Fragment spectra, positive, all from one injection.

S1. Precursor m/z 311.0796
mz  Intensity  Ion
92.0491  363  C6H6N+
108.0443  576  C6H6NO+
109.0478  34
127.0507  45  C5H7N2O2+
141.0540  40  C7H9O3+
154.0603  88  C6H8N3O2+
155.0688  42
156.0110  257  C6H6NO2S+
156.0766  700  C6H10N3O2+
157.0783  46
173.0574  57
218.0223  40  C6H8N3O4S+ (loss of C6H7N)
245.1040  58  C12H13N4O2+ (loss of H2O2S)
311.0805  999  C12H15N4O4S+ (precursor)
[M+H]+ of C12H14N4O4S, probably Sulfadimethoxine, COc1cc(NS(=O)(=O)c2ccc(N)cc2)nc(OC)n1. Class: Benzene and substituted derivatives. (p = 0.78). tR 6.1 min.
Chance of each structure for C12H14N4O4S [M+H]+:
Sulfadimethoxine, COc1cc(NS(=O)(=O)c2ccc(N)cc2)nc(OC)n1: 0.78
sulphamoprine, COc1cc(OC)nc(NS(=O)(=O)c2ccc(N)cc2)n1: 0.09
Sulfadoxine, COc1ncnc(NS(=O)(=O)c2ccc(N)cc2)c1OC: 0.05
none of these: 0.08

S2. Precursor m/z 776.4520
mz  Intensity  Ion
72.0804  92  C4H10N+
86.0959  318  C5H12N+
120.0800  172  C8H10N+
199.1802  346  C11H23N2O+
219.1501  48
227.1744  220  C12H23N2O2+
233.1649  46  C14H21N2O+
272.1234  170  C11H18N3O5+
279.1702  128  C15H23N2O3+
286.1391  243
357.2135  135  C16H29N4O5+
385.2104  56  C22H29N2O4+
399.2241  141  C18H31N4O6+
776.4542  999  C38H62N7O10+ (precursor)
Tentative composition C38H62N7O10+. (p = 0.89). tR 6.8 min.

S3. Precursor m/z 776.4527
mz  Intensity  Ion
72.0804  84  C4H10N+
86.0958  274  C5H12N+
120.0799  210  C8H10N+
199.1805  358  C11H23N2O+
227.1748  261  C12H23N2O2+
233.1650  65  C14H21N2O+
247.1455  82
272.1250  180
279.1691  137  C15H23N2O3+
286.1389  229  C12H20N3O5+
357.2139  123
385.2072  92
399.2251  136
776.4536  999  C38H62N7O10+ (precursor)
Tentative composition C38H62N7O10+. (p = 0.89). tR 6.4 min.

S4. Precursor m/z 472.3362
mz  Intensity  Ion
102.0544  212  C4H8NO2+
127.1113  219  C8H15O+
146.0959  32
228.1594  999  C12H22NO3+
229.1629  137
256.1385  90
360.7067  46
Tentatively C8-homoserine lactone, CCCCCCCC(=O)NC1CCOC1=O (C12H21NO3, [2M+NH4]+). Class: Carboxylic acids and derivatives. This ion alone may not settle the call. (p = 0.60). tR 7.2 min.

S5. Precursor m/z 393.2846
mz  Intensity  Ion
209.1279  80  C11H17N2O2+
275.1755  34
292.2022  155  C16H26N3O2+
293.1870  105  C19H23N3+•
302.1859  146  C19H26O3+•
303.1898  28
376.2597  999  C21H34N3O3+ (loss of NH3)
377.2631  212
Tentatively CC(C)(C)C(=O)Nc1cc(NC(=O)C(C)(C)C)cc(NC(=O)C(C)(C)C)c1 (C21H33N3O3, [M+NH4]+). (p = 0.67). tR 9.3 min.
Chance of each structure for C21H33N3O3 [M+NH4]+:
CC(C)(C)C(=O)Nc1cc(NC(=O)C(C)(C)C)cc(NC(=O)C(C)(C)C)c1: 0.67
N-[3,5-bis(2-methylbutanoylamino)phenyl]-2-methylbutanamide, CCC(C)C(=O)Nc1cc(NC(=O)C(C)CC)cc(NC(=O)C(C)CC)c1: 0.05
none of these: 0.28

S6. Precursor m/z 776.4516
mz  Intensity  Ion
72.0803  120  C4H10N+
86.0960  562  C5H12N+
120.0801  286  C8H10N+
199.1796  480  C11H23N2O+
227.1747  320  C12H23N2O2+
244.1321  97  C15H18NO2+
247.1443  97  C14H19N2O2+
272.1231  235  C11H18N3O5+
279.1709  182  C15H23N2O3+
286.1398  403
357.2127  179
385.2094  93
399.2243  199
776.4540  999  C38H62N7O10+ (precursor)
Tentative composition C38H62N7O10+. (p = 0.89). tR 6.6 min.

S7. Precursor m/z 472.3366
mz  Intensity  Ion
102.0547  208  C4H8NO2+
127.1114  203  C8H15O+
228.1594  999  C12H22NO3+
229.1642  107
256.1389  41
360.7109  52
Tentatively C8-homoserine lactone, CCCCCCCC(=O)NC1CCOC1=O (C12H21NO3, [2M+NH4]+). This ion alone may not settle the call. (p = 0.60). tR 7.2 min.

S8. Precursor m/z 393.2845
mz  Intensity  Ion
209.1285  69  C11H17N2O2+
218.1288  23
275.1761  35
292.2019  126  C16H26N3O2+
293.1859  88  C16H25N2O3+
302.1863  142  C19H26O3+•
303.1905  22
376.2592  999  C21H34N3O3+ (loss of NH3)
377.2622  222
Tentatively CC(C)(C)C(=O)Nc1cc(NC(=O)C(C)(C)C)cc(NC(=O)C(C)(C)C)c1 (C21H33N3O3, [M+NH4]+). (p = 0.67). tR 9.3 min.
Chance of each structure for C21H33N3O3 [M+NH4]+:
CC(C)(C)C(=O)Nc1cc(NC(=O)C(C)(C)C)cc(NC(=O)C(C)(C)C)c1: 0.67
N-[3,5-bis(2-methylbutanoylamino)phenyl]-2-methylbutanamide, CCC(C)C(=O)Nc1cc(NC(=O)C(C)CC)cc(NC(=O)C(C)CC)c1: 0.05
none of these: 0.28

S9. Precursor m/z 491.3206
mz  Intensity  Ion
72.0800  285  C4H10N+
86.0960  999  C5H12N+
120.0805  818  C8H10N+
121.0846  80
166.0856  72  C9H12NO2+
185.1648  309  C10H21N2O+
213.1601  160  C11H21N2O2+
231.1704  207  C11H23N2O3+
233.1648  206  C14H21N2O+
261.1600  201  C15H21N2O2+
279.1692  328  C15H23N2O3+
326.2414  122
360.2275  140  C20H30N3O3+
491.3219  215  C26H43N4O5+ (precursor)
[M+H]+ of C26H42N4O5; a weak lead is CC(C)CC(N)C(=O)NC(CC(C)C)C(=O)NC(C(=O)NC(Cc1ccccc1)C(=O)O)C(C)C or something close to it. Class: Polypeptides. (p = 0.53). tR 6.4 min.

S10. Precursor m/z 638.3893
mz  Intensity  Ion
72.0800  178  C4H10N+
86.0959  494  C5H12N+
120.0803  768  C8H10N+
121.0839  65
185.1645  234  C10H21N2O+
213.1596  117  C11H21N2O2+
233.1644  999  C14H21N2O+
234.1675  135
261.1593  700  C15H21N2O2+
262.1625  106
279.1693  112  C15H23N2O3+
360.2278  198  C20H30N3O3+
473.3118  170  C26H41N4O4+
638.3896  395  C35H52N5O6+ (precursor)
C35H52N5O6+; most likely C35H51N5O6 as [M+H]+. No structure assigned. Class: Carboxylic acids and derivatives. (p = 1.00). tR 7.8 min.
Chance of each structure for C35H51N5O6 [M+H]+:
CC(C)CC(NC(=O)C(N)Cc1ccccc1)C(=O)NC(C(=O)NC(CC(C)C)C(=O)NC(Cc1ccccc1)C(=O)O)C(C)C (in silico): 0.04
CCC(C)C(NC(=O)C(N)Cc1ccccc1)C(=O)NC(C(=O)NC(CC(C)C)C(=O)NC(Cc1ccccc1)C(=O)O)C(C)C (in silico): 0.04
CCC(C)C(NC(=O)C(N)Cc1ccccc1)C(=O)NC(C(=O)NC(C(=O)NC(Cc1ccccc1)C(=O)O)C(C)CC)C(C)C (in silico): 0.03
none of these: 0.89

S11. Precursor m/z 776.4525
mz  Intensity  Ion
72.0801  144  C4H10N+
86.0959  559  C5H12N+
120.0801  333  C8H10N+
187.1073  94  C8H15N2O3+
199.1800  489  C11H23N2O+
219.1494  79  C13H19N2O+
227.1749  405  C12H23N2O2+
272.1239  256
279.1707  173  C15H23N2O3+
286.1391  443
357.2128  189
385.2092  117
399.2252  237
776.4529  999  C38H62N7O10+ (precursor)
C38H62N7O10+; most likely C38H61N7O10 as [M+H]+. No structure assigned. (p = 0.89). tR 6.9 min.

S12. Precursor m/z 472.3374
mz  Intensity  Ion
74.0590  29
102.0542  218  C4H8NO2+
127.1113  227  C8H15O+
210.1489  40  C12H20NO2+
228.1595  999  C12H22NO3+
229.1640  137
245.1856  48  C12H25N2O3+
247.1313  42
256.1378  91
360.7076  49
Tentatively C8-homoserine lactone, CCCCCCCC(=O)NC1CCOC1=O (C12H21NO3, [2M+NH4]+). Class: Carboxylic acids and derivatives. This ion alone may not settle the call. (p = 0.60). tR 7.2 min.

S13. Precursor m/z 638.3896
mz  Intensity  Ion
72.0801  178  C4H10N+
86.0959  446  C5H12N+
120.0804  708  C8H10N+
121.0840  62
185.1645  237  C10H21N2O+
213.1588  85  C11H21N2O2+
233.1643  999  C14H21N2O+
234.1678  121
261.1593  667  C15H21N2O2+
262.1636  97
279.1699  110  C15H23N2O3+
360.2284  201  C20H30N3O3+
473.3111  161  C26H41N4O4+
638.3899  382  C35H52N5O6+ (precursor)
C35H52N5O6+; most likely C35H51N5O6 as [M+H]+. No structure assigned. (p = 1.00). tR 7.9 min.
Chance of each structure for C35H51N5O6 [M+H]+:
CC(C)CC(NC(=O)C(N)Cc1ccccc1)C(=O)NC(C(=O)NC(CC(C)C)C(=O)NC(Cc1ccccc1)C(=O)O)C(C)C (in silico): 0.04
CCC(C)C(NC(=O)C(N)Cc1ccccc1)C(=O)NC(C(=O)NC(CC(C)C)C(=O)NC(Cc1ccccc1)C(=O)O)C(C)C (in silico): 0.04
CCC(C)C(NC(=O)C(N)Cc1ccccc1)C(=O)NC(C(=O)NC(C(=O)NC(Cc1ccccc1)C(=O)O)C(C)CC)C(C)C (in silico): 0.03
none of these: 0.89

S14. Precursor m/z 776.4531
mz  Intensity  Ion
72.0805  76  C4H10N+
86.0963  327  C5H12N+
120.0810  142  C8H10N+
199.1804  328  C11H23N2O+
227.1757  220  C12H23N2O2+
247.1442  60  C14H19N2O2+
272.1239  152
279.1703  127  C15H23N2O3+
284.1960  67  C14H26N3O3+
286.1405  290
357.2130  160
385.2094  85
399.2242  120  C18H31N4O6+
776.4554  999  C38H62N7O10+ (precursor)
Tentative composition C38H62N7O10+. (p = 0.89). tR 6.6 min.

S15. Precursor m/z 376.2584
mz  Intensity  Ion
125.0705  37  C6H9N2O+
126.0539  32  C6H8NO2+
191.1183  23  C11H15N2O+
208.1444  57  C11H18N3O+
209.1288  200  C11H17N2O2+
218.1294  96
219.1123  22  C12H15N2O2+
275.1755  91  C16H23N2O2+
292.2020  187  C16H26N3O2+ (loss of C5H8O)
293.1887  99
302.1863  174  C17H24N3O2+ (loss of C4H10O)
303.1888  27
376.2593  999  C21H34N3O3+ (precursor)
[M+H]+ of C21H33N3O3, probably CC(C)(C)C(=O)Nc1cc(NC(=O)C(C)(C)C)cc(NC(=O)C(C)(C)C)c1. (p = 0.71). tR 9.3 min.
Chance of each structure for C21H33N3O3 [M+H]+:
CC(C)(C)C(=O)Nc1cc(NC(=O)C(C)(C)C)cc(NC(=O)C(C)(C)C)c1: 0.71
none of these: 0.29

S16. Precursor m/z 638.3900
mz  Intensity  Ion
72.0803  91  C4H10N+
86.0961  445  C5H12N+
120.0806  773  C8H10N+
185.1652  226  C10H21N2O+
213.1598  116  C11H21N2O2+
233.1649  999  C14H21N2O+
234.1675  157
261.1602  694  C15H21N2O2+
262.1609  101
279.1703  122  C15H23N2O3+
360.2291  300
378.2379  90  C20H32N3O4+
473.3121  201  C26H41N4O4+
638.3897  588  C35H52N5O6+ (precursor)
C35H52N5O6+; most likely C35H51N5O6 as [M+H]+. No structure assigned. Class: Carboxylic acids and derivatives. (p = 1.00). tR 7.6 min.
Chance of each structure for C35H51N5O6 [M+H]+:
CC(C)CC(NC(=O)C(N)Cc1ccccc1)C(=O)NC(C(=O)NC(CC(C)C)C(=O)NC(Cc1ccccc1)C(=O)O)C(C)C (in silico): 0.04
CCC(C)C(NC(=O)C(N)Cc1ccccc1)C(=O)NC(C(=O)NC(CC(C)C)C(=O)NC(Cc1ccccc1)C(=O)O)C(C)C (in silico): 0.04
CCC(C)C(NC(=O)C(N)Cc1ccccc1)C(=O)NC(C(=O)NC(C(=O)NC(Cc1ccccc1)C(=O)O)C(C)CC)C(C)C (in silico): 0.03
none of these: 0.89

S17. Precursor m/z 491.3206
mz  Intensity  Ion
72.0801  212  C4H10N+
86.0960  999  C5H12N+
120.0804  267  C8H10N+
166.0861  82  C9H12NO2+
185.1646  435  C10H21N2O+
186.1679  50
213.1597  276  C11H21N2O2+
231.1698  62  C11H23N2O3+
233.1650  58  C14H21N2O+
261.1599  60  C15H21N2O2+
279.1696  419  C15H23N2O3+
280.1729  61
326.2430  148  C17H32N3O3+
491.3212  150  C26H43N4O5+ (precursor)
[M+H]+ of C26H42N4O5; a weak lead is CC(C)CC(N)C(=O)NC(CC(C)C)C(=O)NC(C(=O)NC(Cc1ccccc1)C(=O)O)C(C)C or something close to it. Class: Polypeptides. (p = 0.53). tR 6.7 min.

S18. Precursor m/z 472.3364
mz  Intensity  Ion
102.0546  196  C4H8NO2+
109.1006  25
127.1113  226  C8H15O+
210.1492  39
226.1797  96  C13H24NO2+
228.1591  999  C12H22NO3+
229.1624  144
244.1902  45  C13H26NO3+
245.1889  35
247.1321  41  C15H19O3+
256.1390  135
360.7082  79
Tentatively C8-homoserine lactone, CCCCCCCC(=O)NC1CCOC1=O (C12H21NO3, [2M+NH4]+). This ion alone may not settle the call. (p = 0.60). tR 7.5 min.

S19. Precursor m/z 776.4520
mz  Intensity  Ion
72.0799  86  C4H10N+
86.0958  303  C5H12N+
120.0803  195  C8H10N+
199.1801  403  C11H23N2O+
219.1487  59  C13H19N2O+
227.1751  312  C12H23N2O2+
244.1293  60
272.1234  227  C11H18N3O5+
279.1697  120  C15H23N2O3+
286.1391  345
357.2125  135
385.2068  106
399.2234  181
776.4534  999  C38H62N7O10+ (precursor)
C38H62N7O10+; most likely C38H61N7O10 as [M+H]+. No structure assigned. (p = 0.88). tR 7.1 min.

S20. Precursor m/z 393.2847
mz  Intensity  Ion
105.0694  56  C8H9+
159.1169  64  C12H15+
209.1287  104  C11H17N2O2+
292.2013  182  C16H26N3O2+
293.1862  92  C16H25N2O3+
302.1864  177  C19H26O3+•
303.1910  46
355.2626  52
373.2733  73
376.2598  999  C21H34N3O3+ (loss of NH3)
377.2630  229
Tentatively CC(C)(C)C(=O)Nc1cc(NC(=O)C(C)(C)C)cc(NC(=O)C(C)(C)C)c1 (C21H33N3O3, [M+NH4]+). (p = 0.66). tR 9.7 min.
Chance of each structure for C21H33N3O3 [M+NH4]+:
CC(C)(C)C(=O)Nc1cc(NC(=O)C(C)(C)C)cc(NC(=O)C(C)(C)C)c1: 0.66
N-[3,5-bis(2-methylbutanoylamino)phenyl]-2-methylbutanamide, CCC(C)C(=O)Nc1cc(NC(=O)C(C)CC)cc(NC(=O)C(C)CC)c1: 0.05
none of these: 0.29

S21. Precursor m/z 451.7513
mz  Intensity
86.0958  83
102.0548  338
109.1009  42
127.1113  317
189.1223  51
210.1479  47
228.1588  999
Fragments with one fitting formula: 102.0548 C4H8NO2+, 86.0958 C5H12N+. tR 7.3 min.

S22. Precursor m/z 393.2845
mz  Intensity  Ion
209.1281  77  C11H17N2O2+
218.1288  26
275.1755  29
292.2017  131  C16H26N3O2+
293.1867  94  C16H25N2O3+
302.1862  147  C19H26O3+•
303.1896  23
376.2589  999  C21H34N3O3+ (loss of NH3)
377.2628  225
Tentatively CC(C)(C)C(=O)Nc1cc(NC(=O)C(C)(C)C)cc(NC(=O)C(C)(C)C)c1 (C21H33N3O3, [M+NH4]+). (p = 0.67). tR 9.5 min.
Chance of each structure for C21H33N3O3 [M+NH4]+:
CC(C)(C)C(=O)Nc1cc(NC(=O)C(C)(C)C)cc(NC(=O)C(C)(C)C)c1: 0.67
N-[3,5-bis(2-methylbutanoylamino)phenyl]-2-methylbutanamide, CCC(C)C(=O)Nc1cc(NC(=O)C(C)CC)cc(NC(=O)C(C)CC)c1: 0.05
none of these: 0.28

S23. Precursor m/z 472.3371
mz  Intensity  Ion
102.0549  194  C4H8NO2+
109.1008  26
127.1113  211  C8H15O+
128.1167  21
210.1486  31
226.1805  70  C13H24NO2+
228.1593  999  C12H22NO3+
229.1627  114
244.1906  28
245.1893  25
247.1320  36
250.1408  22
256.1381  156
360.7084  70
Tentatively C8-homoserine lactone, CCCCCCCC(=O)NC1CCOC1=O (C12H21NO3, [2M+NH4]+). Class: Carboxylic acids and derivatives. This ion alone may not settle the call. (p = 0.60). tR 7.4 min.

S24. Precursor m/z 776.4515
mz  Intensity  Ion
72.0799  94  C4H10N+
86.0960  314  C5H12N+
120.0803  224  C8H10N+
199.1804  380  C11H23N2O+
227.1752  279  C12H23N2O2+
247.1437  55  C14H19N2O2+
272.1241  222
279.1714  116  C18H21N3+•
284.1967  57  C14H26N3O3+
286.1394  291
357.2130  141
385.2082  81  C17H29N4O6+
399.2232  191
776.4539  999  C38H62N7O10+ (precursor)
C38H62N7O10+; most likely C38H61N7O10 as [M+H]+. No structure assigned. (p = 0.89). tR 7.1 min.

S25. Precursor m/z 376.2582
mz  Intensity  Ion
125.0709  47  C6H9N2O+
126.0545  53  C6H8NO2+
208.1445  78  C11H18N3O+
209.1281  260  C11H17N2O2+
210.1294  30
218.1286  126  C12H16N3O+
219.1121  31  C12H15N2O2+
275.1765  132
276.1793  20
292.2020  267  C16H26N3O2+ (loss of C5H8O)
293.1877  96  C19H23N3+•
302.1869  196
303.1888  30
376.2589  999  C21H34N3O3+ (precursor)
[M+H]+ of C21H33N3O3, probably CC(C)(C)C(=O)Nc1cc(NC(=O)C(C)(C)C)cc(NC(=O)C(C)(C)C)c1. Class: Benzene and substituted derivatives. (p = 0.71). tR 9.3 min.
Chance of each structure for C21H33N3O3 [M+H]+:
CC(C)(C)C(=O)Nc1cc(NC(=O)C(C)(C)C)cc(NC(=O)C(C)(C)C)c1: 0.71
none of these: 0.29

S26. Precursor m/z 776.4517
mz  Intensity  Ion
72.0809  86  C4H10N+
86.0959  285  C5H12N+
120.0802  205  C8H10N+
199.1796  364  C11H23N2O+
227.1753  243  C12H23N2O2+
247.1437  48  C14H19N2O2+
272.1248  192
279.1700  100  C15H23N2O3+
284.1972  48  C14H26N3O3+
286.1390  278  C12H20N3O5+
357.2141  132
385.2073  74
399.2230  159
776.4540  999  C38H62N7O10+ (precursor)
Tentative composition C38H62N7O10+. (p = 0.89). tR 6.9 min.

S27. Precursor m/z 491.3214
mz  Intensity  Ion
72.0804  263  C4H10N+
86.0958  999  C5H12N+
120.0805  819  C8H10N+
121.0845  79
185.1644  380  C10H21N2O+
213.1590  233  C11H21N2O2+
231.1711  218
233.1657  196
261.1614  184
279.1702  313  C15H23N2O3+
280.1751  64
326.2444  116
360.2277  116  C20H30N3O3+
491.3211  179  C26H43N4O5+ (precursor)
[M+H]+ of C26H42N4O5; a weak lead is CC(C)CC(N)C(=O)NC(CC(C)C)C(=O)NC(C(=O)NC(Cc1ccccc1)C(=O)O)C(C)C or something close to it. (p = 0.53). tR 6.2 min.

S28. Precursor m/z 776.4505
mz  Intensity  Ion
72.0799  122  C4H10N+
86.0961  337  C5H12N+
120.0807  170  C8H10N+
199.1797  345  C11H23N2O+
200.1846  61
227.1753  256  C12H23N2O2+
272.1234  173  C11H18N3O5+
279.1696  162  C15H23N2O3+
284.1967  64  C14H26N3O3+
286.1399  257
357.2130  114
385.2066  93
399.2252  159
776.4535  999  C38H62N7O10+ (precursor)
Tentative composition C38H62N7O10+. (p = 0.89). tR 6.6 min.

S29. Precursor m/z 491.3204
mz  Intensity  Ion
72.0802  244  C4H10N+
86.0959  999  C5H12N+
120.0803  388  C8H10N+
166.0863  67  C9H12NO2+
185.1647  414  C10H21N2O+
213.1595  225  C11H21N2O2+
231.1702  95  C11H23N2O3+
233.1649  108  C14H21N2O+
261.1598  84  C15H21N2O2+
279.1699  400  C15H23N2O3+
280.1730  58
326.2437  151  C17H32N3O3+
360.2279  58  C20H30N3O3+
491.3228  162  C26H43N4O5+ (precursor)
[M+H]+ of C26H42N4O5; a weak lead is CC(C)CC(N)C(=O)NC(CC(C)C)C(=O)NC(C(=O)NC(Cc1ccccc1)C(=O)O)C(C)C or something close to it. Class: Polypeptides. (p = 0.53). tR 6.7 min.

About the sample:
Species named by the depositors: Burkholderia cenocepacia
Acquired on: impact II
Preparation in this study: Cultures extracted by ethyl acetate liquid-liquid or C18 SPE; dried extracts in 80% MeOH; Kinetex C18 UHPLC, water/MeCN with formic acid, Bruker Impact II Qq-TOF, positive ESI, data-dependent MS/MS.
Project: Burkholderia trimethoprim SCFM2vsLB
